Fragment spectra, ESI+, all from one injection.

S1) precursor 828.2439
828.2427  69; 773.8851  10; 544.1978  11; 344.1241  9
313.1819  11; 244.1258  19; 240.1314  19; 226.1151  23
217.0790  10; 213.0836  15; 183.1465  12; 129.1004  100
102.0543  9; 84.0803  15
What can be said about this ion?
Fragments with one fitting formula: 102.0543 C4H8NO2+, 84.0803 C5H10N+. Often a marker: 84.0803 (lysine or pipecolate immonium); isomers are possible. RT 2.9 min.

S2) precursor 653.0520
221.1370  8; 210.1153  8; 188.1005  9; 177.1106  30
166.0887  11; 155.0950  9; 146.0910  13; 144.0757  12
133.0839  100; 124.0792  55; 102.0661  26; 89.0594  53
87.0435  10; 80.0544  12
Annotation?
Fragments with one fitting formula: 89.0594 C4H9O2+, 87.0435 C4H7O2+. Often a marker: 89.0594 (polyethylene glycol unit); isomers are possible. RT 4.4 min.

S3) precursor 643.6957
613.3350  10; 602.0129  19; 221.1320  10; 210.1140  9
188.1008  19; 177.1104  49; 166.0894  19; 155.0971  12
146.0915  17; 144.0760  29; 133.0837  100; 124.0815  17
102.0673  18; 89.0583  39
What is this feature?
Fragments with one fitting formula: 89.0583 C4H9O2+. Often a marker: 89.0583 (polyethylene glycol unit); isomers are possible. RT 4.4 min.

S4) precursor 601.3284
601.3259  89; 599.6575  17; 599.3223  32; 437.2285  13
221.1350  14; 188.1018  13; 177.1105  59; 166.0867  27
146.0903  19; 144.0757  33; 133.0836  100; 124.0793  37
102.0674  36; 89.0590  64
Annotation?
Fragments with one fitting formula: 89.0590 C4H9O2+. Often a marker: 89.0590 (polyethylene glycol unit); isomers are possible. RT 4.3 min.

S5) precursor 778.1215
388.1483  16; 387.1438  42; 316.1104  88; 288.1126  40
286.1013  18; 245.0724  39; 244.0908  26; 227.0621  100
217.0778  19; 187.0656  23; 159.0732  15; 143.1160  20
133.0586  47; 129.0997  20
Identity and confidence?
Unassigned. RT 3.0 min.

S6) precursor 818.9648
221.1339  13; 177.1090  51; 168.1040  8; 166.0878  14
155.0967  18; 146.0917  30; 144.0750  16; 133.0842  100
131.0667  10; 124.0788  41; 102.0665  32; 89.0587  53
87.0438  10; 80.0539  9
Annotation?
Fragments with one fitting formula: 89.0587 C4H9O2+, 87.0438 C4H7O2+. Often a marker: 89.0587 (polyethylene glycol unit); isomers are possible. RT 4.8 min.

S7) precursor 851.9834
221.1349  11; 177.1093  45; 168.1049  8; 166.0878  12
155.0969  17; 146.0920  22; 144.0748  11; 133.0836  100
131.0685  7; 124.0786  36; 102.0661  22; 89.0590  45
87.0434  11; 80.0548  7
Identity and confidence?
Fragments with one fitting formula: 144.0748 C5H10N3O2+, 89.0590 C4H9O2+, 87.0434 C4H7O2+. Often a marker: 89.0590 (polyethylene glycol unit); isomers are possible. RT 4.8 min.

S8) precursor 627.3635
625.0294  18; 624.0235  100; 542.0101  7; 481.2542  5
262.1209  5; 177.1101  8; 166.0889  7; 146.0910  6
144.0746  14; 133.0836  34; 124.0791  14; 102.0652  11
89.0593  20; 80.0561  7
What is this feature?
Fragments with one fitting formula: 144.0746 C5H10N3O2+, 89.0593 C4H9O2+. Often a marker: 89.0593 (polyethylene glycol unit); isomers are possible. RT 4.6 min.

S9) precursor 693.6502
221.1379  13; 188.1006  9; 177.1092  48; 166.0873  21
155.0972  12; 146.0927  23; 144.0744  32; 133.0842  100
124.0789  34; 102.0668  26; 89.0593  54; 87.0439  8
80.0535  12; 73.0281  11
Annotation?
Fragments with one fitting formula: 89.0593 C4H9O2+, 87.0439 C4H7O2+, 73.0281 C3H5O2+. Often a marker: 89.0593 (polyethylene glycol unit); isomers are possible. RT 4.7 min.

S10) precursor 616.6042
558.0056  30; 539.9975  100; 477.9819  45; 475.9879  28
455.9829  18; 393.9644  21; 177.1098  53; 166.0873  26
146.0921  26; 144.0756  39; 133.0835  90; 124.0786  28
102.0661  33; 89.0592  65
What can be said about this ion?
Fragments with one fitting formula: 89.0592 C4H9O2+. Often a marker: 89.0592 (polyethylene glycol unit); isomers are possible. RT 4.6 min.

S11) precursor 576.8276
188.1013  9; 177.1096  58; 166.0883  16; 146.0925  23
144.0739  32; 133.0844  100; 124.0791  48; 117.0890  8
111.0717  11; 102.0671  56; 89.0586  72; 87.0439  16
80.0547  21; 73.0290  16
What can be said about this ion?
Fragments with one fitting formula: 89.0586 C4H9O2+, 87.0439 C4H7O2+, 73.0290 C3H5O2+. Often a marker: 89.0586 (polyethylene glycol unit); isomers are possible. RT 4.5 min.

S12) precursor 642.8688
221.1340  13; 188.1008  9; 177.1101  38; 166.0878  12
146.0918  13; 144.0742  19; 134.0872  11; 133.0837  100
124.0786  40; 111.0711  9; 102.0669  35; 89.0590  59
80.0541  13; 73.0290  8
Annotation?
Fragments with one fitting formula: 89.0590 C4H9O2+, 73.0290 C3H5O2+. Often a marker: 89.0590 (polyethylene glycol unit); isomers are possible. RT 4.6 min.

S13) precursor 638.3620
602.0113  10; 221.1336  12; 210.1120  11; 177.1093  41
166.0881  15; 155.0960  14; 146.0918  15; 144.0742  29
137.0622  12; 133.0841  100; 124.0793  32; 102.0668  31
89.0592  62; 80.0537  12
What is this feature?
Fragments with one fitting formula: 89.0592 C4H9O2+. Often a marker: 89.0592 (polyethylene glycol unit); isomers are possible. RT 4.4 min.

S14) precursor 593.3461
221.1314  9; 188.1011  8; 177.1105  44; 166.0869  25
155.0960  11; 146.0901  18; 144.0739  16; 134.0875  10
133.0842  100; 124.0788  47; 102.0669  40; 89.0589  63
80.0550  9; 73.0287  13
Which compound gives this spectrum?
Fragments with one fitting formula: 89.0589 C4H9O2+, 73.0287 C3H5O2+. Often a marker: 89.0589 (polyethylene glycol unit); isomers are possible. RT 4.5 min.

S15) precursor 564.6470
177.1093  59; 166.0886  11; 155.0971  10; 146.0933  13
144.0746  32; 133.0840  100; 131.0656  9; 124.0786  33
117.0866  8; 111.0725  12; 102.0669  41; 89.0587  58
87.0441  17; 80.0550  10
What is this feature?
Fragments with one fitting formula: 144.0746 C5H10N3O2+, 89.0587 C4H9O2+, 87.0441 C4H7O2+. Often a marker: 89.0587 (polyethylene glycol unit); isomers are possible. RT 4.3 min.

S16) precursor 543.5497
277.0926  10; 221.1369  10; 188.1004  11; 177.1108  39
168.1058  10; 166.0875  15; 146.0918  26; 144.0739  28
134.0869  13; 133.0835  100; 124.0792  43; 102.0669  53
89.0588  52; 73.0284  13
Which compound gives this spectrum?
Fragments with one fitting formula: 89.0588 C4H9O2+, 73.0284 C3H5O2+. Often a marker: 89.0588 (polyethylene glycol unit); isomers are possible. RT 4.5 min.

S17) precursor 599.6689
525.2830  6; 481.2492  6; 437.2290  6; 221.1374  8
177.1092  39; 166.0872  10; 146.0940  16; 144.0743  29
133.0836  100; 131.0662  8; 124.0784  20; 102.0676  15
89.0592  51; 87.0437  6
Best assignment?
Fragments with one fitting formula: 89.0592 C4H9O2+, 87.0437 C4H7O2+. Often a marker: 89.0592 (polyethylene glycol unit); isomers are possible. RT 4.3 min.

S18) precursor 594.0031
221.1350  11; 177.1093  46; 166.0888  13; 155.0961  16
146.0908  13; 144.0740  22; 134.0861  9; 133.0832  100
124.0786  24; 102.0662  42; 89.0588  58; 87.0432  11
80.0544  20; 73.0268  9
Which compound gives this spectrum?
Fragments with one fitting formula: 89.0588 C4H9O2+, 87.0432 C4H7O2+, 73.0268 C3H5O2+. Often a marker: 89.0588 (polyethylene glycol unit); isomers are possible. RT 4.3 min.

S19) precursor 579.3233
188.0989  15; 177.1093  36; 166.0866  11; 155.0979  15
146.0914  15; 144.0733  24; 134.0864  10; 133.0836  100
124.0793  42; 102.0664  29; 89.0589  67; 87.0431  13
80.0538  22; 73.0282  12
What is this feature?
Fragments with one fitting formula: 89.0589 C4H9O2+, 87.0431 C4H7O2+, 73.0282 C3H5O2+. Often a marker: 89.0589 (polyethylene glycol unit); isomers are possible. RT 4.3 min.

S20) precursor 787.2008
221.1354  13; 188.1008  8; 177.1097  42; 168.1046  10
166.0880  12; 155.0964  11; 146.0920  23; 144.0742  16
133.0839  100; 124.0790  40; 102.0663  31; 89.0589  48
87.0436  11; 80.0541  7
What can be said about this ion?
Fragments with one fitting formula: 89.0589 C4H9O2+, 87.0436 C4H7O2+. Often a marker: 89.0589 (polyethylene glycol unit); isomers are possible. RT 4.7 min.

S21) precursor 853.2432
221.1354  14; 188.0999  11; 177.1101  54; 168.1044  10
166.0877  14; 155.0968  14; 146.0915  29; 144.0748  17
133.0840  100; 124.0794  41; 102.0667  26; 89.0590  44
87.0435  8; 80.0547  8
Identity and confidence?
Fragments with one fitting formula: 144.0748 C5H10N3O2+, 89.0590 C4H9O2+, 87.0435 C4H7O2+. Often a marker: 89.0590 (polyethylene glycol unit); isomers are possible. RT 4.8 min.

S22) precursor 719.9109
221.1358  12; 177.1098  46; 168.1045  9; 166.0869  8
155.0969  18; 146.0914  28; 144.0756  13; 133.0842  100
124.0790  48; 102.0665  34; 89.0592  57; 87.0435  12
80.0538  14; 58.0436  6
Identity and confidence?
Fragments with one fitting formula: 89.0592 C4H9O2+, 87.0435 C4H7O2+. Often a marker: 89.0592 (polyethylene glycol unit); isomers are possible. RT 4.7 min.

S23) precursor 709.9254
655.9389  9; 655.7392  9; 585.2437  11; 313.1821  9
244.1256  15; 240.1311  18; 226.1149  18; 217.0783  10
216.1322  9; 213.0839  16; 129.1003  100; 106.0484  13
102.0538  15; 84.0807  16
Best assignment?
Fragments with one fitting formula: 106.0484 C3H8NO3+, 102.0538 C4H8NO2+, 84.0807 C5H10N+. Often a marker: 84.0807 (lysine or pipecolate immonium); isomers are possible. RT 2.9 min.

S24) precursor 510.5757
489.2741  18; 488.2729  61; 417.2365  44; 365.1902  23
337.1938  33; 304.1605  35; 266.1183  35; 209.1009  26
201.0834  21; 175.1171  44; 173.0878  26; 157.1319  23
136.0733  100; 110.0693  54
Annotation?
No confident match or formula. RT 2.7 min.

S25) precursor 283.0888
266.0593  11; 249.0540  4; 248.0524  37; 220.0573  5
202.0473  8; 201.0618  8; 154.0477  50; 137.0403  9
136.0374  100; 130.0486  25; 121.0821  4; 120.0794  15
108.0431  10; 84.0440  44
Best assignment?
[M+H]+ of C12H14N2O6; best candidate, uncertain: NC(CCC(=O)Nc1ccc(O)c(C(=O)O)c1)C(=O)O. Confidence 0.56. RT 0.5 min.
Chance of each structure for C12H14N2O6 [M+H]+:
- NC(CCC(=O)Nc1ccc(O)c(C(=O)O)c1)C(=O)O: 0.56
- Nc1ccc(O)c(C(=O)O)c1C(=O)CCC(N)C(=O)O: 0.04
- other: 0.40
Peaks:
- m/z 84.0440 C4H6NO+ (loss of C8H9NO5)
- m/z 108.0431 C6H6NO+ (loss of C6H9NO5)
- m/z 120.0794 C8H10N+ (loss of C4H5NO6)
- m/z 130.0486 C5H8NO3+ (loss of C7H7NO3)
- m/z 136.0374 C7H6NO2+ (loss of C5H9NO4)
- m/z 248.0524 C12H10NO5+ (loss of H2O + NH3)

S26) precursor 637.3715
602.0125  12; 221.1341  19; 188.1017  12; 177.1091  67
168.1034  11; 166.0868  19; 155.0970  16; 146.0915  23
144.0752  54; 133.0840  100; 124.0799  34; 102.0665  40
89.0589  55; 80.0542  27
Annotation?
Fragments with one fitting formula: 89.0589 C4H9O2+. Often a marker: 89.0589 (polyethylene glycol unit); isomers are possible. RT 4.6 min.

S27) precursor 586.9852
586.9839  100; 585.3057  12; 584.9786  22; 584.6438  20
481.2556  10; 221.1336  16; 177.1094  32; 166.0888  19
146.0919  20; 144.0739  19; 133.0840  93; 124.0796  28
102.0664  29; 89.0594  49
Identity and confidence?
Fragments with one fitting formula: 89.0594 C4H9O2+. Often a marker: 89.0594 (polyethylene glycol unit); isomers are possible. RT 4.3 min.

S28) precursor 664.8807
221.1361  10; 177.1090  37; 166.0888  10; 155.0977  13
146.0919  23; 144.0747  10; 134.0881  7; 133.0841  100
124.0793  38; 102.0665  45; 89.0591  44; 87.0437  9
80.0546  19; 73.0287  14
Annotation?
Fragments with one fitting formula: 144.0747 C5H10N3O2+, 89.0591 C4H9O2+, 87.0437 C4H7O2+, 73.0287 C3H5O2+. Often a marker: 89.0591 (polyethylene glycol unit); isomers are possible. RT 4.6 min.

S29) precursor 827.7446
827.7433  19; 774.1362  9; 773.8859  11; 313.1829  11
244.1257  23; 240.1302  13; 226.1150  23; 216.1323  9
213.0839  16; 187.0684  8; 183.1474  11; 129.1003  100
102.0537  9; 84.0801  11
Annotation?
Fragments with one fitting formula: 102.0537 C4H8NO2+, 84.0801 C5H10N+. RT 2.9 min.

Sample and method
Source: Homo sapiens
MS platform: impact
Run details: clinical group: inflammatory bowel disease; material: intestinal biopsy
Repository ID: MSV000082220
